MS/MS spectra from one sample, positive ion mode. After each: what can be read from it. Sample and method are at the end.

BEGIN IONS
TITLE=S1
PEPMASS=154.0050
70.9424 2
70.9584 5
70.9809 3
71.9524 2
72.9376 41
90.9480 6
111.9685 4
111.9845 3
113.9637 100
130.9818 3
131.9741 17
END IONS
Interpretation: Reads as inorganic or metal-containing ion. Estimated probability 0.80. RT 32.3 min.

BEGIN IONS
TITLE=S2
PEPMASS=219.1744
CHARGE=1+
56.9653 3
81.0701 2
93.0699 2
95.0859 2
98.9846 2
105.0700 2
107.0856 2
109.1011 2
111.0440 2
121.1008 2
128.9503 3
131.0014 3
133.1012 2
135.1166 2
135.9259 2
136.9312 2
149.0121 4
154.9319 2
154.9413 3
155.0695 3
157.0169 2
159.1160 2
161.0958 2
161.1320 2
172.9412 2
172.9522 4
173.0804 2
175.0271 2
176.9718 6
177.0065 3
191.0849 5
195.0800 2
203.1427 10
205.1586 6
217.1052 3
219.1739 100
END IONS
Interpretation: Ion formula C15H23O+; adduct and structure open. RT 32.3 min.

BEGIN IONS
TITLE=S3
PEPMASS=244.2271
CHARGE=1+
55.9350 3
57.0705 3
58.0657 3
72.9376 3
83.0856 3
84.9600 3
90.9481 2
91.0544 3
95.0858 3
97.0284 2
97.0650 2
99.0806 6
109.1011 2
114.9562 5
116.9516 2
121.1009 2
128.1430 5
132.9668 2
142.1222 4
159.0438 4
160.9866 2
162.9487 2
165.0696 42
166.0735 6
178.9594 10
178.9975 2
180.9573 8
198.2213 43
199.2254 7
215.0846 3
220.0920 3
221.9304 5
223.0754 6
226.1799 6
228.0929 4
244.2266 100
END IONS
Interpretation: C14H30NO2+; most likely C14H29NO2 as [M+H]+. No structure assigned. RT 32.3 min.

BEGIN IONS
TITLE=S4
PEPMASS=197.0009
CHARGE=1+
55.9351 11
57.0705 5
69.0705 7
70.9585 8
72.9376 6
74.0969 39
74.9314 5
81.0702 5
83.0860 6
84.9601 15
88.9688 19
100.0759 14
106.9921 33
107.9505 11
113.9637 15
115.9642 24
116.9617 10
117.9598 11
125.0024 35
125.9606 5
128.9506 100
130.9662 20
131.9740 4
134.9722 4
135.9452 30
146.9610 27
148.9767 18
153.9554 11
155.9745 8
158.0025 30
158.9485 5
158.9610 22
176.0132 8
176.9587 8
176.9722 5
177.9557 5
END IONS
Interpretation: Reads as inorganic or metal-containing ion. Estimated probability 0.80. RT 32.3 min.

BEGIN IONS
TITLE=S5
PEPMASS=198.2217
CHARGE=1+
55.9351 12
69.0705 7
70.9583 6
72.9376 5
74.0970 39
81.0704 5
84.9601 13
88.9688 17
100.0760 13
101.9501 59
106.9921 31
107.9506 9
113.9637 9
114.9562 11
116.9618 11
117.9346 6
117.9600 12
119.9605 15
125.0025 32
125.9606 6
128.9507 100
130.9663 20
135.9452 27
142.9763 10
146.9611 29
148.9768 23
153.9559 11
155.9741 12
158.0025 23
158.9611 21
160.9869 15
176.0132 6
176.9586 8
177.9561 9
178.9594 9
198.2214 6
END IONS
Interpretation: Ion formula C13H28N+; adduct and structure open. May be an in-source fragment. Some main peaks are unassigned, so the spectrum may be mixed. RT 32.3 min.

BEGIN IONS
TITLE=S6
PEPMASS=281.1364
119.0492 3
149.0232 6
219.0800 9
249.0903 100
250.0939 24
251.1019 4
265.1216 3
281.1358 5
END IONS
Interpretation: Ion formula C18H18NO2+; adduct and structure open. Class: Aporphines. What was isolated is the M+1 isotope of that ion. Estimated probability 0.98. RT 32.3 min.

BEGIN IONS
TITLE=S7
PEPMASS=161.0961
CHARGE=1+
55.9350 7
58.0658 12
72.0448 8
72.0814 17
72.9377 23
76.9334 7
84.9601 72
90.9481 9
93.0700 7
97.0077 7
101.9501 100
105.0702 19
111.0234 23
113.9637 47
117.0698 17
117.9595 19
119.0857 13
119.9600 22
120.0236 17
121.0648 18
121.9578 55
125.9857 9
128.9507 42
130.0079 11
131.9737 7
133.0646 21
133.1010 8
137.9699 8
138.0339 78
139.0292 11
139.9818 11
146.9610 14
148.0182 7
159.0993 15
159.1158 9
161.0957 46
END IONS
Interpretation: Ion formula C11H13O+; adduct and structure open. May be an in-source fragment. Some main peaks are unassigned, so the spectrum may be mixed. RT 32.4 min.

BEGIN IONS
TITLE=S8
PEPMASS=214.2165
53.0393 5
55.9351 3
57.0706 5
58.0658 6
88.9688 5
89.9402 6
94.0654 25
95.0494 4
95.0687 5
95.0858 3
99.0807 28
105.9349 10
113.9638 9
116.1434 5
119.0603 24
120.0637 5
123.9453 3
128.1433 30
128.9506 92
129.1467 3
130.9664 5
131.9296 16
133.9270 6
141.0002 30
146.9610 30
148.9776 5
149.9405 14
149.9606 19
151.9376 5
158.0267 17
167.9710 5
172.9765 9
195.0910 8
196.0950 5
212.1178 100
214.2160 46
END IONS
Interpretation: Tentative composition C13H28NO+. Some main peaks are unassigned, so the spectrum may be mixed. RT 32.4 min.

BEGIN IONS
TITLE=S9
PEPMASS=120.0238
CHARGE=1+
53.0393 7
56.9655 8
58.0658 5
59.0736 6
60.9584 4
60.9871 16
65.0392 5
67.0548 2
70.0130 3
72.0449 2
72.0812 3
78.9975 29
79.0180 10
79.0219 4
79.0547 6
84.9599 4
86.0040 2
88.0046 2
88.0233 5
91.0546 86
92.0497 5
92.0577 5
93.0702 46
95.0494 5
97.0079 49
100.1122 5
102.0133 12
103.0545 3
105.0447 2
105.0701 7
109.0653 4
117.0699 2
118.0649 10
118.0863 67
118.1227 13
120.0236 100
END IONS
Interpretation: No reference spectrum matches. No formula scored well. Losses from the precursor: H2O to 102.0133. RT 32.4 min.

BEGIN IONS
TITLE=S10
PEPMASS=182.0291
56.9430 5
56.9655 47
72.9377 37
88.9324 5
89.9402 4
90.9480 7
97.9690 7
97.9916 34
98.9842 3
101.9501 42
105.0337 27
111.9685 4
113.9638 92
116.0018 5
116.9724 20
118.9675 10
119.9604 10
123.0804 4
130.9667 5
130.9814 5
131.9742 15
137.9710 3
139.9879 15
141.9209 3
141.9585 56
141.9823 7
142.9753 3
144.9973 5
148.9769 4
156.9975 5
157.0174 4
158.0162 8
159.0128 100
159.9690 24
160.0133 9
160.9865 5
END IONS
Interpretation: Reads as inorganic or metal-containing ion. Estimated probability 0.80. RT 32.4 min.

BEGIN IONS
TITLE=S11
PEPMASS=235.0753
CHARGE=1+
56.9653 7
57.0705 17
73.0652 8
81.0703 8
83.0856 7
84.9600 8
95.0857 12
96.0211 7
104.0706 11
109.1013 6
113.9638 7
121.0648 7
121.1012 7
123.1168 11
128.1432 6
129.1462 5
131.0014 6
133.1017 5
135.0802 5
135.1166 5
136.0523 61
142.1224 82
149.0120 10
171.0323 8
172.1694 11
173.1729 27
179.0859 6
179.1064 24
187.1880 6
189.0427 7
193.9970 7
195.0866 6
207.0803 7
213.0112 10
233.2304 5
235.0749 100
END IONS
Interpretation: Tentative composition C16H11O2+. May be an in-source fragment. RT 32.4 min.

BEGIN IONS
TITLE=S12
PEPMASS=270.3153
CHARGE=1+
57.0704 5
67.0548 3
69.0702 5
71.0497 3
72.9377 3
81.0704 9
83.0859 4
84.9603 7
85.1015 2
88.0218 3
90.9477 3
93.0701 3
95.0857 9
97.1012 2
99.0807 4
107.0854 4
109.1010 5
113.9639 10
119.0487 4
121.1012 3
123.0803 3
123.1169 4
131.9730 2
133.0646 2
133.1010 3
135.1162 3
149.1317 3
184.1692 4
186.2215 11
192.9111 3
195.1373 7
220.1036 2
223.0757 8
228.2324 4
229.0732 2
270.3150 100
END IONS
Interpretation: Ion formula C18H40N+; adduct and structure open. RT 32.4 min.

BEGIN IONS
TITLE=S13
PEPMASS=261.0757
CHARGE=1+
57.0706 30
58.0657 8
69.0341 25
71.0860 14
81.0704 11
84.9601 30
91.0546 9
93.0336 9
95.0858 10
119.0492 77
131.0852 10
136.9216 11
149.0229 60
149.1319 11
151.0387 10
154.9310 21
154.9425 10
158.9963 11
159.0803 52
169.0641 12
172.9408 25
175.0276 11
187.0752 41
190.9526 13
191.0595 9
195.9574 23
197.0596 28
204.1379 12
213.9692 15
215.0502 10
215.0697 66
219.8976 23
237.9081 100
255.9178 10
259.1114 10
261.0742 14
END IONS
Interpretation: Ion formula C14H13O5+; adduct and structure open. RT 32.4 min.

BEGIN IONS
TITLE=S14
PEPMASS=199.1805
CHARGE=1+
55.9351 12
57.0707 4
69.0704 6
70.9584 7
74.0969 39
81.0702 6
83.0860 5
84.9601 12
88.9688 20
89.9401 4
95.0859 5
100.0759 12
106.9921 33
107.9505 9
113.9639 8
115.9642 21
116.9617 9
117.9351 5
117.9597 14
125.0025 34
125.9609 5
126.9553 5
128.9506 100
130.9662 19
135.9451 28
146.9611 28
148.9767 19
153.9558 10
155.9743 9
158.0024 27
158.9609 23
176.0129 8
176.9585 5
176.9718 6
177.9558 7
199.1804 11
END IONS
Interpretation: Tentative composition C11H23N2O+. This spectrum alone may not be enough to confirm it. Some main peaks are unassigned, so the spectrum may be mixed. RT 32.4 min.

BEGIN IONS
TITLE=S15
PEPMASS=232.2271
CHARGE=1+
58.0658 13 C3H8N+
72.0813 4
86.0969 5 C5H12N+
99.0806 2
100.1124 9 C6H14N+
105.9633 3
114.1278 2
115.1359 3
128.1433 30 C8H18N+
129.1467 3
144.1382 4 C8H18NO+ (loss of C5H12O)
172.1692 100 C10H22NO+ (loss of C3H8O)
173.1729 12
174.1273 2
186.1850 16 C11H24NO+ (loss of C2H6O)
189.0122 2
190.9438 2
200.2005 2
208.9545 9
214.2165 4
232.2267 18 C13H30NO2+ precursor
END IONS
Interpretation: Tentative composition C13H30NO2+. Estimated probability 0.79. RT 32.4 min.

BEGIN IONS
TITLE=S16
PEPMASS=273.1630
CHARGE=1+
55.0548 3
56.9653 3
74.9902 3
81.0704 4
83.0859 13 C6H11+
84.9602 13
93.0700 3
95.0857 4
107.0850 3
119.0489 5 C8H7O+
121.0646 3
125.1073 100 C7H13N2+
126.1107 9
137.0603 3
148.0752 4
162.0437 4
164.9998 3
185.0706 5
186.9573 3
190.9442 7
196.9900 4
207.1853 25 C13H23N2+ (loss of H2O2S)
208.1891 5
208.9544 36
209.9128 4
210.9499 7
211.0273 5
213.0650 3
219.8979 3
226.9657 6
227.1062 3
232.0041 3
232.9275 7
237.9074 10
250.0148 4
271.3179 12
END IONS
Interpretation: Tentatively (cyclohexylamino)-cyclohexyliminomethanesulfinic acid, O=S(O)C(=NC1CCCCC1)NC1CCCCC1 or a related isomer (C13H24N2O2S, [M+H]+). Estimated probability 0.50. RT 32.4 min.
Possible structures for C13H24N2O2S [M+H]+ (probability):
- (cyclohexylamino)-cyclohexyliminomethanesulfinic acid, O=S(O)C(=NC1CCCCC1)NC1CCCCC1, p=0.29
- other, p=0.71

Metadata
Sample origin: Nelumbo nucifera
MS platform: Q Exactive
Study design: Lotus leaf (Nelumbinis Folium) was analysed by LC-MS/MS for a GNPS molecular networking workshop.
Sample metadata: method: Q Exactive; material: leaf
Study: Workshop molecular network
Keywords: Lotus leaf (Nelumbinis Folium), GNPS
MassIVE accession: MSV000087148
